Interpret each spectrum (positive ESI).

{"SpectrumId": "F1", "Pepmass": 388.2540, "ChargeState": "1+", "ms2": [[89.060, 100, "C4H9O2+"], [111.044, 6, "C6H7O2+"], [133.086, 72, "C6H13O3+"], [134.089, 6], [155.070, 38], [173.081, 11], [177.112, 22, "C8H17O4+"], [217.107, 7], [371.227, 25, "C16H35O9+"], [372.231, 6]]}
ID: [M+NH4]+ of C16H34O9; best candidate, uncertain: Octaethylene glycol, OCCOCCOCCOCCOCCOCCOCCOCCO. Class: Organooxygen compounds. Confidence 0.54. Retention 123 s.
Ranked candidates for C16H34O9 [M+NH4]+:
  Octaethylene glycol, OCCOCCOCCOCCOCCOCCOCCOCCO (54%)
  something else (46%)

{"SpectrumId": "F2", "Pepmass": 271.1550, "ChargeState": "1+", "ms2": [[114.092, 17, "C6H12NO+"], [119.002, 8], [123.092, 100, "C7H11N2+"], [124.076, 8, "C7H10NO+"], [124.095, 8], [149.071, 8, "C8H9N2O+"], [163.028, 37], [181.038, 11], [184.133, 15], [271.155, 8, "C15H19N4O+ precursor"]]}
ID: Best ion formula, uncertain: C15H19N4O+. Confidence 0.54. Retention 125 s.
Ranked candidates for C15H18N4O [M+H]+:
  1,3-bis(5-amino-2-methylphenyl)urea, Cc1ccc(N)cc1NC(=O)Nc1cc(N)ccc1C (23%)
  1,3-bis(3-amino-4-methylphenyl)urea, Cc1ccc(NC(=O)Nc2ccc(C)c(N)c2)cc1N (7%)
  something else (70%)

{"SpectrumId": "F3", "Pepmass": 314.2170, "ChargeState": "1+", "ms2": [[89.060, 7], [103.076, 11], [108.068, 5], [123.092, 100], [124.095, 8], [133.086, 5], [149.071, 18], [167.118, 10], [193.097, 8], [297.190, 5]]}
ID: Composition C13H32NO7+; not identified further. Some main peaks are unassigned, so the spectrum may be mixed. Retention 127 s.

{"SpectrumId": "F4", "Pepmass": 336.1430, "ChargeState": "1+", "ms2": [[114.093, 5, "C6H12NO+"], [145.075, 2], [149.073, 2], [158.118, 6, "C8H16NO2+"], [188.080, 2, "C8H11N3NaO+"], [193.097, 3], [214.058, 12, "C9H9N3NaO2+"], [215.065, 2], [319.116, 4, "C16H16N4NaO2+"], [336.143, 100, "C16H19N5NaO2+ precursor"]]}
ID: C16H19N5NaO2+; most likely C16H19N5O2 as [M+Na]+. No structure assigned. Confidence 0.88. Retention 128 s.

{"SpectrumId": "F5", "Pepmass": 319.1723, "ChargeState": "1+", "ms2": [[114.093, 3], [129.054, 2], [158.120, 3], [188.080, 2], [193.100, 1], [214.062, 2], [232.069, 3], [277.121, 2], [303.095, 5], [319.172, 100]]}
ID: Composition C13H28NaO7+; not identified further. This ion alone may not settle the call. Retention 128 s.

{"SpectrumId": "F6", "Pepmass": 339.1910, "ChargeState": "1+", "ms2": [[123.092, 59, "C7H11N2+"], [149.071, 55, "C8H9N2O+"], [155.072, 16], [173.081, 15], [205.133, 28, "C12H17N2O+"], [213.023, 33], [215.118, 100], [216.121, 20], [233.128, 91, "C13H17N2O2+"], [234.132, 15]]}
ID: C17H27N2O5+; most likely C17H26N2O5 as [M+H]+. No structure assigned. Confidence 0.79. Retention 129 s.

{"SpectrumId": "F7", "Pepmass": 385.2350, "ChargeState": "1+", "ms2": [[88.076, 7, "C4H10NO+"], [114.092, 100, "C6H12NO+"], [115.095, 7], [121.066, 7, "C8H9O+"], [139.077, 32, "C8H11O2+"], [149.071, 7, "C8H9N2O+"], [229.155, 15, "C11H21N2O3+"], [247.165, 8, "C11H23N2O4+"], [339.227, 10, "C18H31N2O4+"], [385.233, 100, "C19H33N2O6+ precursor"]]}
ID: C19H33N2O6+; most likely C19H32N2O6 as [M+H]+. No structure assigned. This scan alone may not settle the call. Confidence 0.73. Retention 130 s.

{"SpectrumId": "F8", "Pepmass": 279.1434, "ChargeState": "1+", "ms2": [[89.060, 16, "C4H9O2+"], [111.044, 20, "C6H7O2+"], [114.091, 14], [151.096, 11, "C6H15O4+"], [155.070, 62], [158.117, 11], [173.081, 100], [174.084, 10], [217.107, 11, "C10H17O5+"], [261.133, 31, "C12H21O6+"]]}
ID: Tentatively O=C(CCCCC(=O)OCCOCCO)OCCO or a related isomer (C12H22O7, [M+H]+). Confidence 0.52. Retention 132 s.
Ranked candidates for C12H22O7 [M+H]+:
  O=C(CCCCC(=O)OCCOCCO)OCCO (27%)
  6-[2-[2-(2-hydroxyethoxy)ethoxy]ethoxy]-6-oxohexanoic acid, O=C(O)CCCCC(=O)OCCOCCOCCO (3%)
  something else (70%)

{"SpectrumId": "F9", "Pepmass": 380.1694, "ChargeState": "1+", "ms2": [[114.091, 8, "C6H12NO+"], [158.120, 2], [188.082, 3, "C10H10N3O+"], [189.103, 2, "C11H13N2O+"], [214.062, 7], [237.126, 1], [337.168, 2], [361.171, 2], [363.144, 4, "C18H20N4NaO3+"], [380.169, 100, "C18H23N5NaO3+ precursor"]]}
ID: Best ion formula, uncertain: C18H23N5NaO3+. Confidence 0.67. Retention 133 s.

{"SpectrumId": "F10", "Pepmass": 386.2748, "ChargeState": "1+", "ms2": [[87.045, 8, "C4H7O2+"], [89.060, 85, "C4H9O2+"], [103.076, 100, "C5H11O2+"], [114.092, 17], [133.086, 76, "C6H13O3+"], [147.101, 60, "C7H15O3+"], [177.112, 26, "C8H17O4+"], [193.100, 12], [341.216, 81, "C15H33O8+"], [342.220, 15]]}
ID: Best ion formula, uncertain: C17H40NO8+. Confidence 0.59. Retention 134 s.

{"SpectrumId": "F11", "Pepmass": 341.2167, "ChargeState": "1+", "ms2": [[87.045, 6, "C4H7O2+"], [89.060, 90, "C4H9O2+"], [103.076, 100, "C5H11O2+"], [104.079, 6], [133.086, 43, "C6H13O3+"], [147.101, 21, "C7H15O3+"], [149.071, 10], [175.086, 6], [177.112, 7, "C8H17O4+"], [193.097, 12]]}
ID: Tentatively COCCOCCOCCOCCOCCOCCOCCO or a related isomer (C15H32O8, [M+H]+). Confidence 0.52. Retention 134 s.
Ranked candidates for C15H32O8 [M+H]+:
  COCCOCCOCCOCCOCCOCCOCCO (40%)
  something else (60%)

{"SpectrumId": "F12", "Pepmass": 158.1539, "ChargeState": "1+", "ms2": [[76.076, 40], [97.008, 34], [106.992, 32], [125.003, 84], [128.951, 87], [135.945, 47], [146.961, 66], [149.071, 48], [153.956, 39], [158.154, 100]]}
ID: C9H20NO+; most likely C9H19NO as [M+H]+. No structure assigned. Some main peaks are unassigned, so the spectrum may be mixed. Retention 135 s.

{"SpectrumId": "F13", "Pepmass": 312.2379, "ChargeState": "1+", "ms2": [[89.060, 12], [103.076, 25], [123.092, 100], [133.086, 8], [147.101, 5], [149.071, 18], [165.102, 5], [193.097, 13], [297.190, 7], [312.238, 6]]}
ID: Best ion formula, uncertain: C14H34NO6+. The call may need more than this one scan. Some main peaks are unassigned, so the spectrum may be mixed. Retention 136 s.

{"SpectrumId": "F14", "Pepmass": 283.1649, "ChargeState": "1+", "ms2": [[103.076, 62, "C5H11O2+"], [117.091, 10, "C6H13O2+"], [121.076, 14, "C7H9N2+"], [147.101, 21, "C7H15O3+"], [149.071, 100, "C8H9N2O+"], [150.074, 10], [163.123, 7, "C10H15N2+"], [167.081, 45, "C8H11N2O2+"], [207.113, 60, "C11H15N2O2+"], [208.116, 8]]}
ID: Best ion formula, uncertain: C14H23N2O4+. Confidence 0.81. Retention 137 s.

{"SpectrumId": "F15", "Pepmass": 450.2335, "ChargeState": "1+", "ms2": [[111.044, 13, "C6H7O2+"], [114.093, 5], [155.070, 100], [156.074, 8], [173.081, 20], [217.107, 16, "C10H17O5+"], [389.181, 10, "C18H29O9+"], [433.150, 4], [433.206, 87, "C20H33O10+"], [434.210, 28]]}
ID: [M+NH4]+ of C20H32O10, probably 1,4,7,14,17,20-hexaoxacyclohexacosane-8,13,21,26-tetrone, O=C1CCCCC(=O)OCCOCCOC(=O)CCCCC(=O)OCCOCCO1. Class: Carboxylic acids and derivatives. Confidence 0.74. Retention 137 s.
Ranked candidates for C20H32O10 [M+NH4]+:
  1,4,7,14,17,20-hexaoxacyclohexacosane-8,13,21,26-tetrone, O=C1CCCCC(=O)OCCOCCOC(=O)CCCCC(=O)OCCOCCO1 (74%)
  something else (26%)

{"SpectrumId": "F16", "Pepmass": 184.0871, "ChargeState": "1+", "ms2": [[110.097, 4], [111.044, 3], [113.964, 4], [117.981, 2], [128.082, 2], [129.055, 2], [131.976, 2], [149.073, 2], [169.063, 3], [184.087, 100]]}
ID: Likely inorganic or metal-containing ion. This scan alone may not settle the call. Confidence 0.78. Retention 138 s.

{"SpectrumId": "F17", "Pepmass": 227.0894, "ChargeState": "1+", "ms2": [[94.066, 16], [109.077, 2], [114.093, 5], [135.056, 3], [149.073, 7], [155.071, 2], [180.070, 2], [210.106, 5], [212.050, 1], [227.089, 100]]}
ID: Small ions: 109.077 C6H9N2+, 94.066 C6H8N+. No formula scored well. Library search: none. Retention 138 s.

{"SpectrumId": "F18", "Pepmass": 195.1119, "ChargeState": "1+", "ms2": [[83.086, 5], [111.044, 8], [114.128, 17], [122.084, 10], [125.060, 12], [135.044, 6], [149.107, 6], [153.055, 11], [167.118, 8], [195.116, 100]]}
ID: Neutral losses: CO to 167.118, CH2O2 to 149.107. Small ions: 114.128 C7H16N+, 83.086 C6H11+. No formula scored well. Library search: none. Retention 138 s.

{"SpectrumId": "F19", "Pepmass": 416.2278, "ChargeState": "1+", "ms2": [[111.045, 17, "C6H7O2+"], [114.092, 18, "C6H12NO+"], [123.117, 37, "C9H15+"], [145.050, 26, "C6H9O4+"], [155.070, 30], [173.081, 28], [202.107, 100, "C9H16NO4+"], [216.123, 63, "C10H18NO4+"], [217.110, 15], [416.228, 65, "C20H34NO8+ precursor"]]}
ID: C20H34NO8+; most likely C20H33NO8 as [M+H]+. No structure assigned. This scan alone may not settle the call. Confidence 0.84. Retention 139 s.

{"SpectrumId": "F20", "Pepmass": 284.2061, "ChargeState": "1+", "ms2": [[89.060, 5, "C4H9O2+ (*COCCOC)"], [103.076, 100, "C5H11O2+ (*CCOCCOC)"], [104.079, 7], [114.091, 5], [147.101, 35, "C7H15O3+ (*CCOCCOCCOC)"], [149.071, 12], [150.074, 5], [207.113, 7], [267.180, 8, "C12H27O6+"], [284.207, 5, "C12H30NO6+ precursor"]]}
ID: [M+NH4]+ of C12H26O6, probably 2,5,8,11,14,17-Hexaoxaoctadecane, COCCOCCOCCOCCOCCOC. Confidence 0.81. Retention 139 s.
Ranked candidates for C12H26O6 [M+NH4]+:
  2,5,8,11,14,17-Hexaoxaoctadecane, COCCOCCOCCOCCOCCOC (81%)
  something else (19%)

{"SpectrumId": "F21", "Pepmass": 187.0964, "ChargeState": "1+", "ms2": [[83.050, 17, "C5H7O+"], [101.060, 8, "C5H9O2+"], [111.044, 35, "C6H7O2+"], [115.076, 9, "C6H11O2+"], [127.075, 9, "C7H11O2+"], [129.055, 19, "C6H9O3+"], [155.070, 100], [156.073, 11], [179.000, 22], [187.096, 67, "C9H15O4+ precursor"]]}
ID: C9H15O4+; most likely C9H14O4 as [M+H]+. No structure assigned. Confidence 0.71. Retention 139 s.

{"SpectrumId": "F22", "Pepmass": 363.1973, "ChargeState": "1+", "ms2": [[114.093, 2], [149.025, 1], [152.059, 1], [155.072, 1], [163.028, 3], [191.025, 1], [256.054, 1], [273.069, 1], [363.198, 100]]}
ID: Best ion formula, uncertain: C15H32NaO8+. This ion alone may not settle the call. Retention 139 s.

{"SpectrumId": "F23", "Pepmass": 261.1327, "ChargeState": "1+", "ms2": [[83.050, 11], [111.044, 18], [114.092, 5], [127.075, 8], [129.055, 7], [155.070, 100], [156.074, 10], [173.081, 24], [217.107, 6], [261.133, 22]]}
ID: Reads as magnesium adduct ion (MgC12H19N3O2+). Confidence 0.65. Retention 140 s.

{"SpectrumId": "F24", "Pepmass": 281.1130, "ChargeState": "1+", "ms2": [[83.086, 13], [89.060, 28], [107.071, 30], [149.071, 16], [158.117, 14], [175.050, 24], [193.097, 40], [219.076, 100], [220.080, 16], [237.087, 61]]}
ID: Neutral losses: C5H8O4 to 149.071. Small ions: 107.071 C4H11O3+, 89.060 C4H9O2+, 83.086 C6H11+. Possible markers: 89.060 (polyethylene glycol unit). Tentative formulas, best first: C13H17N2O5+ 0.40. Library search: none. Retention 141 s.

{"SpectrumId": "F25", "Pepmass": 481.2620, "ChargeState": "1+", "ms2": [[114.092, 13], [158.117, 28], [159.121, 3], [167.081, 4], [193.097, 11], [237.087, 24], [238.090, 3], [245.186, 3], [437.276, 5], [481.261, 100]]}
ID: Composition C20H42NaO11+; not identified further. This ion alone may not settle the call. Retention 141 s.

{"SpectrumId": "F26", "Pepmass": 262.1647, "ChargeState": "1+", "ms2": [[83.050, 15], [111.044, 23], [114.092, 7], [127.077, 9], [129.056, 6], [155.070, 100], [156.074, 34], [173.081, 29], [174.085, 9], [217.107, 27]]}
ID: Best ion formula, uncertain: C12H24NO5+. This scan alone may not settle the call. Some main peaks are unassigned, so the spectrum may be mixed. Retention 141 s.

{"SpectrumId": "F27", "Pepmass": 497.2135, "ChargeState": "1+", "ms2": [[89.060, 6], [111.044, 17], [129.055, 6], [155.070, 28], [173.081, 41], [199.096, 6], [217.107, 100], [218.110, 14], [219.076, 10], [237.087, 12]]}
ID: Reads as magnesium adduct ion (MgC17H37N4O9S+). This scan alone may not settle the call. Confidence 0.74. Retention 142 s.

{"SpectrumId": "F28", "Pepmass": 402.2684, "ChargeState": "1+", "ms2": [[89.060, 77, "C4H9O2+"], [103.076, 100, "C5H11O2+ (*CCOCCOC)"], [104.079, 6], [123.092, 9], [133.086, 56, "C6H13O3+"], [147.101, 36, "C7H15O3+ (*CCOCCOCCOC)"], [149.071, 8], [177.112, 15, "C8H17O4+"], [385.243, 19, "C17H37O9+"], [386.246, 5]]}
ID: [M+NH4]+ of C17H36O9, probably COCCOCCOCCOCCOCCOCCOCCOCCO. Class: Organooxygen compounds. Confidence 0.77. Retention 143 s.
Ranked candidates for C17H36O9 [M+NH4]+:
  COCCOCCOCCOCCOCCOCCOCCOCCO (77%)
  something else (23%)

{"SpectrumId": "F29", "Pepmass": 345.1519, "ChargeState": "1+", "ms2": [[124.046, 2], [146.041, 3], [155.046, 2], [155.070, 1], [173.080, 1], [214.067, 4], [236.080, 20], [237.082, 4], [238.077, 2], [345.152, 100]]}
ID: Composition C14H26NaO8+; not identified further. This ion alone may not settle the call. Retention 143 s.

{"SpectrumId": "F30", "Pepmass": 385.2448, "ChargeState": "1+", "ms2": [[87.044, 5, "C4H7O2+"], [89.060, 90, "C4H9O2+"], [90.063, 4], [103.076, 100, "C5H11O2+"], [104.079, 6], [133.086, 46, "C6H13O3+"], [147.101, 21, "C7H15O3+"], [177.112, 8, "C8H17O4+"], [187.008, 6, "C3H7O9+"], [257.049, 22]]}
ID: [M+H]+ of C17H36O9; best candidate, uncertain: COCCOCCOCCOCCOCCOCCOCCOCCO. Class: Organooxygen compounds. Confidence 0.52. Retention 144 s.
Ranked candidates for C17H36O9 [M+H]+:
  COCCOCCOCCOCCOCCOCCOCCOCCO (52%)
  something else (48%)

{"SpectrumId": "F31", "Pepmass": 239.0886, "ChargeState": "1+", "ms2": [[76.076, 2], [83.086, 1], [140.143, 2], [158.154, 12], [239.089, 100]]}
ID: Composition C10H16NaO5+; not identified further. This ion alone may not settle the call. Retention 144 s.

{"SpectrumId": "F32", "Pepmass": 254.2104, "ChargeState": "1+", "ms2": [[83.086, 13, "C6H11+"], [90.055, 55, "C3H8NO2+"], [91.059, 2], [106.065, 3], [123.092, 4], [149.071, 9], [172.133, 100, "C9H18NO2+"], [173.136, 12], [219.112, 3], [254.211, 38, "C15H28NO2+ precursor"]]}
ID: Composition C15H28NO2+; not identified further. This scan alone may not settle the call. Confidence 0.91. Retention 144 s.

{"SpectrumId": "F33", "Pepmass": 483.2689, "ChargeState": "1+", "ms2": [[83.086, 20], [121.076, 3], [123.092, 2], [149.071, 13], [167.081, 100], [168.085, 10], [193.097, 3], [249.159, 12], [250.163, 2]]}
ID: Small ions: 83.086 C6H11+. Tentative formulas, best first: C28H39N2O3S+ 0.12. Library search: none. Retention 146 s.

{"SpectrumId": "F34", "Pepmass": 267.1693, "ChargeState": "1+", "ms2": [[83.086, 33, "C6H11+"], [84.089, 2], [121.076, 9, "C7H9N2+"], [123.092, 6, "C7H11N2+"], [124.076, 4], [149.071, 30, "C8H9N2O+"], [150.074, 3], [167.081, 100, "C8H11N2O2+"], [168.085, 11], [193.097, 4, "C10H13N2O2+"]]}
ID: Best ion formula, uncertain: C14H23N2O3+. Confidence 0.86. Retention 146 s.

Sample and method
Source: Homo sapiens
Instrument: Q Exactive
Study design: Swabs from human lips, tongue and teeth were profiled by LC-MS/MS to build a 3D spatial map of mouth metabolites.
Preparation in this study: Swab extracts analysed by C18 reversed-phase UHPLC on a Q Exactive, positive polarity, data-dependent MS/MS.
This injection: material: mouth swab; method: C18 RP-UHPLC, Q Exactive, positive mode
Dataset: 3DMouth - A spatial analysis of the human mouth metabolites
Keywords: Human, Swab, Mouth, Teeth
